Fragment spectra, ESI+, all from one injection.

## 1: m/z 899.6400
414.300: I = 100 (C26H40NO3+)
432.311: I = 24 (C26H42NO4+)
449.310: I = 21 (C23H45O8+)
339.269: I = 20 (C24H35O+)
415.304: I = 17
448.306: I = 15 (C26H42NO5+)
321.257: I = 13 (C24H33+)
76.040: I = 13 (C2H6NO2+)
309.257: I = 13 (C23H33+)
310.261: I = 13
215.180: I = 9 (C16H23+)
158.081: I = 8 (C7H12NO3+)
201.164: I = 8 (C15H21+)
145.101: I = 7 (C11H13+)
356.267: I = 7
355.264: I = 6 (C24H35O2+)
147.117: I = 5 (C11H15+)
450.314: I = 5
149.132: I = 5 (C11H17+)
229.195: I = 4
135.117: I = 4
243.211: I = 4
107.086: I = 4
433.315: I = 3
86.097: I = 3
430.298: I = 3
161.132: I = 3
121.101: I = 3
175.148: I = 3
431.298: I = 3
337.253: I = 3
338.256: I = 3
374.277: I = 3
109.101: I = 3
373.275: I = 3
81.070: I = 3
Interpretation: Ion formula C52H87N2O10+; adduct and structure open. A better scan would help confirm this. Estimated probability 0.96. Eluted at 247 s.
Structure candidates for C26H43NO5 [2M+H]+, most likely first: glycodeoxycholic acid, CC(CCC(=O)NCC(=O)O)C1CCC2C3CCC4CC(O)CCC4(C)C3CC(O)C12C (0.30); Glycoursodeoxycholic acid, CC(CCC(=O)NCC(=O)O)C1CCC2C3C(O)CC4CC(O)CCC4(C)C3CCC12C (0.26); Glycohyodeoxycholic acid, CC(CCC(=O)NCC(=O)O)C1CCC2C3CC(O)C4CC(O)CCC4(C)C3CCC12C (0.04); not listed (0.40)

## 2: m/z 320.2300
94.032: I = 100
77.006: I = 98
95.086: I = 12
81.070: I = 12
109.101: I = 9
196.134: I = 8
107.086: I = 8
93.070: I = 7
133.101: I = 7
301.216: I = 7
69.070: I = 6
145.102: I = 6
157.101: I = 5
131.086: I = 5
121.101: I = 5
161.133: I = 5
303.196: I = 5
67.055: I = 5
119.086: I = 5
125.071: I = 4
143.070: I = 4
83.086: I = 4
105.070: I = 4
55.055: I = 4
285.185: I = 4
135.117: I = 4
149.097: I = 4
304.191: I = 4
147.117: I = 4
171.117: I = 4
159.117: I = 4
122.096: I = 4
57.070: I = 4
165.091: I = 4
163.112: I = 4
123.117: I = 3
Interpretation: Tentative composition C20H31O3+. The selected precursor is its M+1 isotope peak. Eluted at 254 s.

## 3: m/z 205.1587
205.159: I = 100 (C14H21O+ precursor)
131.049: I = 70
187.148: I = 35 (C14H19+ (H2O lost))
138.055: I = 25
161.133: I = 24 (C12H17+ (C2H4O lost))
145.101: I = 23 (C11H13+ (C3H8O lost))
164.071: I = 23
146.060: I = 20
121.101: I = 19 (C9H13+ (C5H8O lost))
126.055: I = 18
188.071: I = 18
131.086: I = 16 (C10H11+ (C4H10O lost))
107.086: I = 16 (C8H11+ (C6H10O lost))
81.070: I = 15 (C6H9+)
93.070: I = 14 (C7H9+)
95.086: I = 14 (C7H11+)
85.029: I = 14
105.070: I = 13 (C8H9+)
133.101: I = 13 (C10H13+ (C4H8O lost))
159.117: I = 13 (C12H15+ (C2H6O lost))
91.054: I = 12 (C7H7+)
109.101: I = 12 (C8H13+ (C6H8O lost))
149.096: I = 12 (C10H13O+ (C4H8 lost))
119.086: I = 11 (C9H11+ (C5H10O lost))
135.081: I = 10 (C9H11O+ (C5H10 lost))
84.045: I = 9
117.070: I = 9 (C9H9+ (C5H12O lost))
135.117: I = 9 (C10H15+ (C4H6O lost))
163.148: I = 8 (C12H19+ (C2H2O lost))
79.054: I = 8 (C6H7+)
144.066: I = 7
67.055: I = 7 (C5H7+)
123.081: I = 7 (C8H11O+ (C6H10 lost))
86.097: I = 7
147.117: I = 6 (C11H15+ (C3H6O lost))
163.113: I = 5 (C11H15O+ (C3H6 lost))
Interpretation: Ion formula C14H21O+; adduct and structure open. Estimated probability 1.00. Eluted at 255 s.

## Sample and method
Source: Homo sapiens
MS platform: Q Exactive
Extract: methanol
Clinical group: healthy
Material: urine
Method: C18 positive ESI, Q Exactive
Title: Amerindians UrbanizationGradient
Repository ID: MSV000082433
